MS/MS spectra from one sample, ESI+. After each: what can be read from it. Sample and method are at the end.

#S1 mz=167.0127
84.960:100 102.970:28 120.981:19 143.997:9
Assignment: Reads as inorganic or metal-containing ion. Estimated probability 0.80. Elutes at 459 s.

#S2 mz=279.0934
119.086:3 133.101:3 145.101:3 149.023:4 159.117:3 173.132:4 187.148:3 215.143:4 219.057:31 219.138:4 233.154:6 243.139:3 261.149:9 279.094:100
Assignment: Ion formula C18H16OP+; adduct and structure open. Elutes at 463 s.

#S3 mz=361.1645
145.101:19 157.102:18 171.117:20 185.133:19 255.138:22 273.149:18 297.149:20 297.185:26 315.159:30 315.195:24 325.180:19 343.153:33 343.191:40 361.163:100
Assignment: Ion C20H25O6+, likely [M+H]+ of C20H24O6; structure open. Estimated probability 0.83. Elutes at 464 s.
Assigned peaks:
- 157.102 = C12H13+
- 171.117 = C13H15+
- 185.133 = C14H17+
- 255.138 = C17H19O2+
- 273.149 = C17H21O3+ (loss of C3H4O3)
- 297.149 = C19H21O3+ (loss of CH2O2 + H2O)
- 315.159 = C19H23O4+ (loss of CH2O2)
- 343.153 = C20H23O5+ (loss of H2O)
- 361.163 = precursor

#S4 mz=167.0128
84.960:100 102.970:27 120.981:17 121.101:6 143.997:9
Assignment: Reads as inorganic or metal-containing ion. Estimated probability 0.80. Elutes at 464 s.

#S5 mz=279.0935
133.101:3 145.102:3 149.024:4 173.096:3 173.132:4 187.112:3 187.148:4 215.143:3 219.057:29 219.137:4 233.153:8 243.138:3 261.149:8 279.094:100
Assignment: Ion formula C18H16OP+; adduct and structure open. Elutes at 471 s.

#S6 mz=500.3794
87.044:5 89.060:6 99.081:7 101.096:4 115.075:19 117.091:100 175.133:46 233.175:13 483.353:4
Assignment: [M+NH4]+ of C24H50O9, probably PPG (8), CC(O)COC(C)COC(C)COC(C)COC(C)COC(C)COC(C)COC(C)CO. Class: Organooxygen compounds. Estimated probability 0.76. Elutes at 474 s.
Assigned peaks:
- 87.044 = C4H7O2+
- 89.060 = C4H9O2+
- 99.081 = C6H11O+
- 101.096 = C6H13O+
- 115.075 = C6H11O2+
- 117.091 = C6H13O2+
- 175.133 = C9H19O3+
- 233.175 = C12H25O4+
- 483.353 = C24H51O9+ (loss of NH3)
Ranked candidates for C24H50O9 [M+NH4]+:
- PPG (8), CC(O)COC(C)COC(C)COC(C)COC(C)COC(C)COC(C)COC(C)CO: 0.76
- OCCCOCCCOCCCOCCCOCCCOCCCOCCCOCCCO: 0.05
- CC(O)COC(C)COC(C)COC(C)COCC(C)OCC(C)OCC(C)OCC(C)O: 0.04
- none of these: 0.15

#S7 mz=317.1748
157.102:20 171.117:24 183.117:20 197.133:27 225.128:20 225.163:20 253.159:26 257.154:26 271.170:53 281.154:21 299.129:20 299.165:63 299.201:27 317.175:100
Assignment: Ion C19H25O4+, likely [M+H]+ of C19H24O4; structure open. Estimated probability 0.75. Elutes at 475 s.
Assigned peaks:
- 157.102 = C12H13+
- 171.117 = C13H15+
- 183.117 = C14H15+
- 197.133 = C15H17+
- 225.128 = C16H17O+ (loss of C3H8O3)
- 225.163 = C17H21+ (loss of C2H4O4)
- 253.159 = C18H21O+ (loss of CH2O2 + H2O)
- 257.154 = C17H21O2+ (loss of C2H4O2)
- 271.170 = C18H23O2+ (loss of CH2O2)
- 281.154 = C19H21O2+ (loss of 2 H2O)
- 299.165 = C19H23O3+ (loss of H2O)
- 317.175 = precursor

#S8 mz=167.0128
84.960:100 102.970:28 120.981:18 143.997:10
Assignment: Reads as inorganic or metal-containing ion. Estimated probability 0.80. Elutes at 477 s.

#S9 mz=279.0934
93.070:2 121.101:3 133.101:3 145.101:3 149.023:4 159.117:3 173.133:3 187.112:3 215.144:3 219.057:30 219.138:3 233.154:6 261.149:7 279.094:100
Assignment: Ion formula C18H16OP+; adduct and structure open. Elutes at 478 s.

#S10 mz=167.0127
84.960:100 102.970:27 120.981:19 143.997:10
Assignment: Reads as inorganic or metal-containing ion. Estimated probability 0.80. Elutes at 483 s.

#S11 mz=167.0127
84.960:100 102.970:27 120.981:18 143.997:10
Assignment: Reads as inorganic or metal-containing ion. Estimated probability 0.80. Elutes at 489 s.

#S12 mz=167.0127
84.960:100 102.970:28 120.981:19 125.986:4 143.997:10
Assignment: Reads as inorganic or metal-containing ion. Estimated probability 0.80. Elutes at 495 s.

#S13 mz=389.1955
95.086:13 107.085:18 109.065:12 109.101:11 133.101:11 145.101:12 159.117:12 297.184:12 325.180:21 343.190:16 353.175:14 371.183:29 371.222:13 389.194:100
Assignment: Ion formula C22H29O6+; adduct and structure open. Estimated probability 0.98. Elutes at 497 s.
Assigned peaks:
- 95.086 = C7H11+
- 107.085 = C8H11+
- 109.065 = C7H9O+
- 109.101 = C8H13+
- 133.101 = C10H13+
- 159.117 = C12H15+
- 297.184 = C20H25O2+ (loss of C2H4O4)
- 325.180 = C21H25O3+ (loss of CH2O2 + H2O)
- 343.190 = C21H27O4+ (loss of CH2O2)
- 353.175 = C22H25O4+ (loss of 2 H2O)
- 389.194 = precursor

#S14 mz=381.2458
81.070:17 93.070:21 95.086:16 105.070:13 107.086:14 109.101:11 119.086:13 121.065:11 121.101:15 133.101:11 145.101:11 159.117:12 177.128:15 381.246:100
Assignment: Formula candidates: C22H37O3S+, score 0.58. If C22H37O3S+: main product ions: 177.128 C12H17O+, 159.117 C12H15+, 133.101 C10H13+, 121.101 C9H13+, 121.065 C8H9O+, 119.086 C9H11+, 109.101 C8H13+, 107.086 C8H11+, 105.070 C8H9+, 95.086 C7H11+, 93.070 C7H9+, 81.070 C6H9+. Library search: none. Elutes at 500 s.

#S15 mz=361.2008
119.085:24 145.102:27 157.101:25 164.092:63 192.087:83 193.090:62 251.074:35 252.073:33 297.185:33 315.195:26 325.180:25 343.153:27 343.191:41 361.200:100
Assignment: Ion formula C21H29O5+; adduct and structure open. Estimated probability 0.98. Elutes at 505 s.
Assigned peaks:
- 119.085 = C9H11+
- 157.101 = C12H13+
- 297.185 = C20H25O2+ (loss of CH2O2 + H2O)
- 315.195 = C20H27O3+ (loss of CH2O2)
- 325.180 = C21H25O3+ (loss of 2 H2O)
- 343.191 = C21H27O4+ (loss of H2O)
- 361.200 = precursor

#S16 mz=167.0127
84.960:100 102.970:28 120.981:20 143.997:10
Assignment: Reads as inorganic or metal-containing ion. Estimated probability 0.80. Elutes at 507 s.

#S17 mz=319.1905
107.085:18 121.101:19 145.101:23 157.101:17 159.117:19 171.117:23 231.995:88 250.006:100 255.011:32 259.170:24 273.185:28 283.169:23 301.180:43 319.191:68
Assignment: Ion formula C19H27O4+; adduct and structure open. Estimated probability 0.91. Elutes at 508 s.
Assigned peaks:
- 107.085 = C8H11+
- 121.101 = C9H13+
- 157.101 = C12H13+
- 159.117 = C12H15+
- 171.117 = C13H15+
- 259.170 = C17H23O2+ (loss of C2H4O2)
- 273.185 = C18H25O2+ (loss of CH2O2)
- 283.169 = C19H23O2+ (loss of 2 H2O)
- 301.180 = C19H25O3+ (loss of H2O)
- 319.191 = precursor

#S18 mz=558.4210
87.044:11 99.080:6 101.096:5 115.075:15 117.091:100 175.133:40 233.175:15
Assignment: [M+NH4]+ of C27H56O10; best candidate, uncertain: PPG (9), CC(O)COC(C)COC(C)COC(C)COC(C)COC(C)COC(C)COC(C)COC(C)CO. Class: Organooxygen compounds. Estimated probability 0.67. Elutes at 510 s.
Assigned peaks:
- 87.044 = C4H7O2+
- 99.080 = C6H11O+
- 101.096 = C6H13O+
- 115.075 = C6H11O2+
- 117.091 = C6H13O2+
- 175.133 = C9H19O3+
- 233.175 = C12H25O4+
Ranked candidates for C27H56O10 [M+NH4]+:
- PPG (9), CC(O)COC(C)COC(C)COC(C)COC(C)COC(C)COC(C)COC(C)COC(C)CO: 0.67
- none of these: 0.33

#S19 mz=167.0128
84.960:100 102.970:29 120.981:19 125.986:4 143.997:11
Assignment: Reads as inorganic or metal-containing ion. Estimated probability 0.80. Elutes at 513 s.

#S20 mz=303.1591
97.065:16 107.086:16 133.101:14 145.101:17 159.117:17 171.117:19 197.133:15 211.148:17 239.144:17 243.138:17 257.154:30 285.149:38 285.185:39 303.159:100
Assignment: Ion formula C18H23O4+; adduct and structure open. Estimated probability 1.00. Elutes at 513 s.
Assigned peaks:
- 97.065 = C6H9O+
- 107.086 = C8H11+
- 133.101 = C10H13+
- 159.117 = C12H15+
- 171.117 = C13H15+
- 197.133 = C15H17+
- 211.148 = C16H19+ (loss of C2H4O4)
- 243.138 = C16H19O2+ (loss of C2H4O2)
- 257.154 = C17H21O2+ (loss of CH2O2)
- 285.149 = C18H21O3+ (loss of H2O)
- 303.159 = precursor

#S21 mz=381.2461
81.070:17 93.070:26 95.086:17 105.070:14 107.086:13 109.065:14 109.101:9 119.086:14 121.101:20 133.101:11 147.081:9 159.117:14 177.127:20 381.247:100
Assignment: Formula candidates: C22H37O3S+, score 0.56. If C22H37O3S+: main product ions: 177.127 C12H17O+, 159.117 C12H15+, 147.081 C10H11O+, 133.101 C10H13+, 121.101 C9H13+, 119.086 C9H11+, 109.101 C8H13+, 109.065 C7H9O+, 107.086 C8H11+, 105.070 C8H9+, 95.086 C7H11+, 93.070 C7H9+, 81.070 C6H9+. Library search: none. Elutes at 518 s.

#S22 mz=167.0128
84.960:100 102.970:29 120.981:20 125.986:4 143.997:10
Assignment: Reads as inorganic or metal-containing ion. Estimated probability 0.80. Elutes at 519 s.

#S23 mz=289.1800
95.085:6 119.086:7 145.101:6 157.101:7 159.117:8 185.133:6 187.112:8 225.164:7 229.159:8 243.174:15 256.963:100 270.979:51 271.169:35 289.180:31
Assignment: Ion formula C18H25O3+; adduct and structure open. Much of the strong signal is not assigned to this ion. Elutes at 522 s.

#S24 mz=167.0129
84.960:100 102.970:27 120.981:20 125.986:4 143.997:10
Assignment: Reads as inorganic or metal-containing ion. Estimated probability 0.80. Elutes at 525 s.

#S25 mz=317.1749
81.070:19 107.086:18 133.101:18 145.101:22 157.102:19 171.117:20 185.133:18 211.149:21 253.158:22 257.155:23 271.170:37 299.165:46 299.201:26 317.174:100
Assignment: Ion C19H25O4+, likely [M+H]+ of C19H24O4; structure open. Estimated probability 0.75. Elutes at 526 s.
Assigned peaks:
- 81.070 = C6H9+
- 107.086 = C8H11+
- 133.101 = C10H13+
- 157.102 = C12H13+
- 171.117 = C13H15+
- 185.133 = C14H17+
- 211.149 = C16H19+
- 253.158 = C18H21O+ (loss of CH2O2 + H2O)
- 271.170 = C18H23O2+ (loss of CH2O2)
- 299.165 = C19H23O3+ (loss of H2O)
- 317.174 = precursor

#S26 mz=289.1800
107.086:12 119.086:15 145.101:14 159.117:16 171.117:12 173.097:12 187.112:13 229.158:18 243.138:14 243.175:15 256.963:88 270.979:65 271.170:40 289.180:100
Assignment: Ion formula C18H25O3+; adduct and structure open. Estimated probability 1.00. Elutes at 528 s.
Assigned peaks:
- 107.086 = C8H11+
- 119.086 = C9H11+
- 159.117 = C12H15+
- 171.117 = C13H15+
- 173.097 = C12H13O+
- 187.112 = C13H15O+
- 229.158 = C16H21O+ (loss of C2H4O2)
- 243.138 = C16H19O2+ (loss of C2H6O)
- 243.175 = C17H23O+ (loss of CH2O2)
- 271.170 = C18H23O2+ (loss of H2O)
- 289.180 = precursor

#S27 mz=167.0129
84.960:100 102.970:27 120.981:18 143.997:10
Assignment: Reads as inorganic or metal-containing ion. Estimated probability 0.80. Elutes at 531 s.

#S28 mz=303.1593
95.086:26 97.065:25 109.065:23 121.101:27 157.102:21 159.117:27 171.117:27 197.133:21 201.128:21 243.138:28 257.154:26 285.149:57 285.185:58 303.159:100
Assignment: Ion formula C18H23O4+; adduct and structure open. Estimated probability 1.00. Elutes at 535 s.
Assigned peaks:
- 95.086 = C7H11+
- 97.065 = C6H9O+
- 109.065 = C7H9O+
- 121.101 = C9H13+
- 157.102 = C12H13+
- 159.117 = C12H15+
- 171.117 = C13H15+
- 197.133 = C15H17+
- 201.128 = C14H17O+
- 243.138 = C16H19O2+ (loss of C2H4O2)
- 257.154 = C17H21O2+ (loss of CH2O2)
- 285.149 = C18H21O3+ (loss of H2O)
- 303.159 = precursor

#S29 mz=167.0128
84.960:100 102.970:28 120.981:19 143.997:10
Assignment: Reads as inorganic or metal-containing ion. Estimated probability 0.80. Elutes at 537 s.

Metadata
Source given for the study: environmental samples
MS platform: Q Exactive
Preparation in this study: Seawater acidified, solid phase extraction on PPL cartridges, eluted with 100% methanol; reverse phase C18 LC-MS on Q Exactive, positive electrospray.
Run details: extract: solid phase extraction (PPL), methanol; setting: Surface; material: dissolved organic matter from seawater (PPL extract); method: C18 reverse phase, Q Exactive, positive ESI; latitude and longitude as deposited: 18.50 N, 108.50 W
Data set: Lab ETNP 2017 and 2018
